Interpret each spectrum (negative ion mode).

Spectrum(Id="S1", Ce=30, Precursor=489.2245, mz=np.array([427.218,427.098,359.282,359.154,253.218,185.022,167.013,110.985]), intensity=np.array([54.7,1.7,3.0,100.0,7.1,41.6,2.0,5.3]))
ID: Tentative composition C21H39NaO9P-. This ion alone may not settle the call. Much of the strong signal is not assigned to this ion. tR 8.1 min.

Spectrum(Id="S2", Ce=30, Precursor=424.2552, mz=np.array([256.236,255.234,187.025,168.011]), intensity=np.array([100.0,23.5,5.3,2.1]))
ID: Tentative composition C20H40O7P-. What was isolated is the M+1 isotope of that ion. tR 8.3 min.

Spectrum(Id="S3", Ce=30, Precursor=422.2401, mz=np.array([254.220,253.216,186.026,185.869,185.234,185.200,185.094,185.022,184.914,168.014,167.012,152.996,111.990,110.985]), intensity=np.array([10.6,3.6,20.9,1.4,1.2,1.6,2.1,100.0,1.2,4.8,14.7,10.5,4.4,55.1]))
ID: C20H38O7P-; most likely C20H39O7P as [M-H]-. No structure assigned. Likely class: Glycerophospholipids. What was isolated is the M+1 isotope of that ion. Estimated probability 0.86. tR 8.3 min.

Spectrum(Id="S4", Ce=30, Precursor=491.2395, mz=np.array([255.233,186.029,185.024]), intensity=np.array([100.0,2.3,2.5]), assignment=["C16H31O2-","",""])
ID: Tentative composition C21H41NaO9P-. This ion alone may not settle the call. Estimated probability 0.84. tR 8.3 min.

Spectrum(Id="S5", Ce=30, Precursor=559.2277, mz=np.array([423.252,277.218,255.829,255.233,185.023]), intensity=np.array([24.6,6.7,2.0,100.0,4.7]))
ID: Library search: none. Ranked ion formulas (unconfirmed): C32H35N2O5S- (93% of fragment height). tR 8.4 min.

Spectrum(Id="S6", Ce=30, Precursor=491.2404, mz=np.array([423.253,255.320,255.308,255.233,185.023,167.011]), intensity=np.array([1.7,1.2,1.2,100.0,3.1,1.4]), assignment=["","","","C16H31O2-","",""])
ID: C21H41NaO9P-; most likely C20H41O7P as [M-H+HCOONa]-. No structure assigned. Likely class: Glycerophospholipids. This ion alone may not settle the call. Estimated probability 0.89. tR 8.4 min.

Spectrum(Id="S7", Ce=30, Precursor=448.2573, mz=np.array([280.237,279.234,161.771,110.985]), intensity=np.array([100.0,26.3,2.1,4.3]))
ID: Tentative composition C22H40O7P-. What was isolated is the M+1 isotope of that ion. tR 8.5 min.

Spectrum(Id="S8", Ce=30, Precursor=449.2685, mz=np.array([281.249,137.835]), intensity=np.array([100.0,1.1]), assignment=["C18H33O2- loss of C4H9O5P",""])
ID: C22H42O7P-; most likely C22H43O7P as [M-H]-. No structure assigned. Likely class: Glycerophospholipids. A better scan would help confirm this. Estimated probability 0.93. tR 8.5 min.
Chance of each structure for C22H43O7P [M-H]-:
- CCCCCCCCC=CCCCCCCCC(=O)OCC(O)COP(=O)(O)OC, p=0.43
- CCCCCCCCC=CCCCCCCCC(=O)OC(CO)COP(=O)(O)OC, p=0.15
- (2-methoxy-3-phosphonooxypropyl) (Z)-octadec-9-enoate, CCCCCCCCC=CCCCCCCCC(=O)OCC(COP(=O)(O)O)OC, p=0.04
- not listed, p=0.38

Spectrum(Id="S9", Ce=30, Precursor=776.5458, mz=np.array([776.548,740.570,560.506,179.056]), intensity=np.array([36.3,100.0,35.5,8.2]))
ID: Tentative composition C42H79ClNO9-. This ion alone may not settle the call. tR 8.6 min.

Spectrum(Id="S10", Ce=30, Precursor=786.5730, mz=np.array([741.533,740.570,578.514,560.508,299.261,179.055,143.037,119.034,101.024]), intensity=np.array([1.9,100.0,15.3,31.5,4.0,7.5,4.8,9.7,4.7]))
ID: Ion formula C43H80NO11-; adduct and structure open. tR 8.6 min.

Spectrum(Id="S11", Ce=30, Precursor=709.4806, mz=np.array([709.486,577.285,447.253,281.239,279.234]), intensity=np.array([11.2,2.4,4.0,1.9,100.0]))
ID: Tentative composition C40H70O8P-. tR 8.6 min.

Spectrum(Id="S12", Ce=30, Precursor=421.2365, mz=np.array([185.022,128.360,110.984]), intensity=np.array([100.0,10.5,33.1]), assignment=["C4H10O6P-","","CH4O4P-"])
ID: C20H38O7P-; most likely C20H39O7P as [M-H]-. No structure assigned. Likely class: Glycerophospholipids. Estimated probability 0.83. tR 8.7 min.
Chance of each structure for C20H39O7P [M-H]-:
- CCCCCCC=CCCCCCCCC(=O)OCC(O)COP(=O)(O)OC (in silico), p=0.14
- not listed, p=0.86

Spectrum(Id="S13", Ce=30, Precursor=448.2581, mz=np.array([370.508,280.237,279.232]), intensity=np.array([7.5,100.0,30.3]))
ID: Tentative composition C22H40O7P-. What was isolated is the M+1 isotope of that ion. tR 8.7 min.

Spectrum(Id="S14", Ce=30, Precursor=491.2406, mz=np.array([423.252,255.691,255.233,167.011]), intensity=np.array([5.1,1.2,100.0,5.7]), assignment=["C20H40O7P- loss of CHNaO2","","C16H31O2-",""])
ID: Tentative composition C21H41NaO9P-. This ion alone may not settle the call. Estimated probability 0.53. tR 8.8 min.

Spectrum(Id="S15", Ce=30, Precursor=447.2529, mz=np.array([279.234,185.020,167.011]), intensity=np.array([100.0,3.8,4.2]), assignment=["C18H31O2- loss of C4H9O5P","","C4H8O5P-"])
ID: Tentatively CCCCCC=CCC=CCCCCCCCC(=O)OCC(O)COP(=O)(O)OC or a related isomer (C22H41O7P, [M-H]-). Likely class: Glycerophospholipids. Estimated probability 0.56. tR 8.8 min.
Chance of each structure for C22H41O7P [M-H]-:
- CCCCCC=CCC=CCCCCCCCC(=O)OCC(O)COP(=O)(O)OC, p=0.56
- CCCCCC=CCC=CCCCCCCCC(=O)OC(CO)COP(=O)(O)OC (in silico), p=0.06
- not listed, p=0.38

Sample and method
Sample origin: Ipomoea batatas
MS platform: Shimadzu LCMS-9030
Strain: Bellevue
Material: leaves
Method: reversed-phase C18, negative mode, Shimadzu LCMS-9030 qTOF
Extract: 80% methanol
Sample metadata: number: 1; sample source: leaves Biological Replication
Dataset: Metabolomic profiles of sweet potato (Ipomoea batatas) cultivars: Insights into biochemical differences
